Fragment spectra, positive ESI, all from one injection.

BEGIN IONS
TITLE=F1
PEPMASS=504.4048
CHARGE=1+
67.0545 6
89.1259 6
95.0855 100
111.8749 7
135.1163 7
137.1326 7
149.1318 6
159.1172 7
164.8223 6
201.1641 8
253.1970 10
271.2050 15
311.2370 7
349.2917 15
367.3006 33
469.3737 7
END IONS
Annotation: Best ion formula, uncertain: C31H54NO4+. (p = 0.74). RT = 8.7 min.
Peak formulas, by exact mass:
- m/z 67.0545 C5H7+
- m/z 95.0855 C7H11+
- m/z 137.1326 C10H17+
- m/z 149.1318 C11H17+
- m/z 159.1172 C12H15+
- m/z 201.1641 C15H21+
- m/z 271.2050 C19H27O+

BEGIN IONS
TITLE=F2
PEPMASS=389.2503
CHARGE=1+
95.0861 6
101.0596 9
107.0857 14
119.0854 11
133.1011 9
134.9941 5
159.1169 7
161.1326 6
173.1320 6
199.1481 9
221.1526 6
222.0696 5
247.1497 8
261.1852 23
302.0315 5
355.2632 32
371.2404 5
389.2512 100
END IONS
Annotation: Mass differences fit H2O to 371.2404, H2S to 355.2632. Small ions: 161.1326 C12H17+, 159.1169 C12H15+, 119.0854 C9H11+, 107.0857 C8H11+, 101.0596 C5H9O2+, 95.0861 C7H11+. Ranked ion formulas (unconfirmed): C24H37O2S+, score 0.09. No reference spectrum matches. RT = 9.2 min

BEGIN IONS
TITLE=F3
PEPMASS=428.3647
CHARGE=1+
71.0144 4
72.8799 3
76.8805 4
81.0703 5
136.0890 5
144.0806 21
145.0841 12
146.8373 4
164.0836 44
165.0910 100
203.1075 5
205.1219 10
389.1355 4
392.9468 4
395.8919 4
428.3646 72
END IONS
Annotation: Small ions: 144.0806 C10H10N+. Ranked ion formulas (unconfirmed): C25H51NO2P+, score 0.08. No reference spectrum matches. RT = 9.0 min

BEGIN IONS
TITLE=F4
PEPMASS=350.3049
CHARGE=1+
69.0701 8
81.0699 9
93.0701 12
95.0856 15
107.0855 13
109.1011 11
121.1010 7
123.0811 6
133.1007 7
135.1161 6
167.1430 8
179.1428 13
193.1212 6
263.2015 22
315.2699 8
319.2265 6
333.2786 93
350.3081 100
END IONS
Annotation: Mass differences fit NH3 to 333.2786. Ranked ion formulas (unconfirmed): C22H40NO2+, score 0.81. Top candidate: [M+H]+ of C22H39NO2. If C22H40NO2+: peaks explained: 333.2786 C22H37O2+, 263.2015 C17H27O2+, 179.1428 C12H19O+, 167.1430 C11H19O+, 123.0811 C8H11O+, 109.1011 C8H13+, 107.0855 C8H11+, 95.0856 C7H11+, 93.0701 C7H9+, 81.0699 C6H9+, 69.0701 C5H9+. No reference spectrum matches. RT = 8.1 min

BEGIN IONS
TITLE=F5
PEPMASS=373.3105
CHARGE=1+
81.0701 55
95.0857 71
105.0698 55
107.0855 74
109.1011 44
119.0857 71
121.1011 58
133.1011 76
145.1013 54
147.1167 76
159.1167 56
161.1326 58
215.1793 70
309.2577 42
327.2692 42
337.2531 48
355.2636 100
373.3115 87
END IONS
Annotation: Best ion formula, uncertain: C25H41O2+. (p = 0.73). RT = 8.5 min.
Peak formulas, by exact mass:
- m/z 81.0701 C6H9+
- m/z 95.0857 C7H11+
- m/z 105.0698 C8H9+
- m/z 107.0855 C8H11+
- m/z 109.1011 C8H13+
- m/z 119.0857 C9H11+
- m/z 145.1013 C11H13+
- m/z 159.1167 C12H15+
- m/z 161.1326 C12H17+
- m/z 215.1793 C16H23+
- m/z 309.2577 C23H33+
- m/z 327.2692 C23H35O+
- m/z 373.3115 C25H41O2+ precursor

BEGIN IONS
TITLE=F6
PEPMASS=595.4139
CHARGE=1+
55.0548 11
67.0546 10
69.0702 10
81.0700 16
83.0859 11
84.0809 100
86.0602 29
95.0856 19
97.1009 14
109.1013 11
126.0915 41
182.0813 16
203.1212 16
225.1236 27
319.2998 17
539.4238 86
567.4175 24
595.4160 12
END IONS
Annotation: Best ion formula, uncertain: C33H59N2O5S+. (p = 0.69). RT = 8.2 min.
Peak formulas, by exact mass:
- m/z 55.0548 C4H7+
- m/z 67.0546 C5H7+
- m/z 69.0702 C5H9+
- m/z 81.0700 C6H9+
- m/z 83.0859 C6H11+
- m/z 84.0809 C5H10N+
- m/z 86.0602 C4H8NO+
- m/z 95.0856 C7H11+
- m/z 97.1009 C7H13+
- m/z 109.1013 C8H13+
- m/z 126.0915 C7H12NO+
- m/z 182.0813 C9H12NO3+
- m/z 203.1212 C9H19N2OS+
- m/z 225.1236 C11H17N2O3+
- m/z 319.2998 C22H39O+
- m/z 539.4238 C31H59N2O3S+
- m/z 567.4175 C32H59N2O4S+
- m/z 595.4160 C33H59N2O5S+ precursor

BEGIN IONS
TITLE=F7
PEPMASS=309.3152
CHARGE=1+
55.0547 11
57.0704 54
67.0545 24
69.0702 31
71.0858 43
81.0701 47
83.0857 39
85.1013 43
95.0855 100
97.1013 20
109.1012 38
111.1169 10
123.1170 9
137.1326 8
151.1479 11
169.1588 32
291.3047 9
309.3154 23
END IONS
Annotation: A weak lead: FOH 21:2, C21H40O, [M+H]+. (p = 0.51). RT = 8.4 min.
Peak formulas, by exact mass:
- m/z 55.0547 C4H7+
- m/z 57.0704 C4H9+
- m/z 67.0545 C5H7+
- m/z 69.0702 C5H9+
- m/z 71.0858 C5H11+
- m/z 81.0701 C6H9+
- m/z 83.0857 C6H11+
- m/z 85.1013 C6H13+
- m/z 95.0855 C7H11+
- m/z 97.1013 C7H13+
- m/z 109.1012 C8H13+
- m/z 111.1169 C8H15+
- m/z 123.1170 C9H15+
- m/z 137.1326 C10H17+
- m/z 151.1479 C11H19+
- m/z 169.1588 C11H21O+
- m/z 291.3047 C21H39+
- m/z 309.3154 C21H41O+ precursor

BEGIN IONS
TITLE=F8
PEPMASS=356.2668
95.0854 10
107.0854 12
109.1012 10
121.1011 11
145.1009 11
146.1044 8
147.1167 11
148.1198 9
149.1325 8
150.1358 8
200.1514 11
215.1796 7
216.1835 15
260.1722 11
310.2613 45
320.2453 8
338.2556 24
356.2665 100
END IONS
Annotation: Ion formula C24H35O2+; adduct and structure open. What was isolated is the M+1 isotope of that ion. RT = 8.5 min

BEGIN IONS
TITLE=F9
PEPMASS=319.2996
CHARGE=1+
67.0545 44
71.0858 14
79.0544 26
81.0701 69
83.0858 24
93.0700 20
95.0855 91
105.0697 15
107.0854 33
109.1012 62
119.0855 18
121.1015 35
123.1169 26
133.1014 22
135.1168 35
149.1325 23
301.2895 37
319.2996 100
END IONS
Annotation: Likely formula C22H40O2 ([M+H-H2O]+, ion C22H39O+). Likely class: Fatty Acyls. (p = 0.82). RT = 8.4 min.
Peak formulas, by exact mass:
- m/z 67.0545 C5H7+
- m/z 71.0858 C5H11+
- m/z 79.0544 C6H7+
- m/z 81.0701 C6H9+
- m/z 83.0858 C6H11+
- m/z 93.0700 C7H9+
- m/z 95.0855 C7H11+
- m/z 105.0697 C8H9+
- m/z 107.0854 C8H11+
- m/z 109.1012 C8H13+
- m/z 119.0855 C9H11+
- m/z 123.1169 C9H15+
- m/z 149.1325 C11H17+
- m/z 301.2895 C22H37+
- m/z 319.2996 C22H39O+ precursor

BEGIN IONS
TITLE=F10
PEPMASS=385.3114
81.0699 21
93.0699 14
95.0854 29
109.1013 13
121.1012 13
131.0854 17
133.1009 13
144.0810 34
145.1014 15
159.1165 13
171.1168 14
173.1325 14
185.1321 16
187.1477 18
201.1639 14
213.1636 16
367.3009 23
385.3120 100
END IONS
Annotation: Ion formula C26H41O2+; adduct and structure open. (p = 1.00). RT = 8.3 min.
Peak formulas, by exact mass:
- m/z 81.0699 C6H9+
- m/z 93.0699 C7H9+
- m/z 95.0854 C7H11+
- m/z 109.1013 C8H13+
- m/z 131.0854 C10H11+
- m/z 145.1014 C11H13+
- m/z 159.1165 C12H15+
- m/z 171.1168 C13H15+
- m/z 173.1325 C13H17+
- m/z 185.1321 C14H17+
- m/z 187.1477 C14H19+
- m/z 201.1639 C15H21+
- m/z 213.1636 C16H21+
- m/z 367.3009 C26H39O+
- m/z 385.3120 C26H41O2+ precursor

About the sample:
Source given for the study: environmental samples
Instrument: Q Exactive
Method: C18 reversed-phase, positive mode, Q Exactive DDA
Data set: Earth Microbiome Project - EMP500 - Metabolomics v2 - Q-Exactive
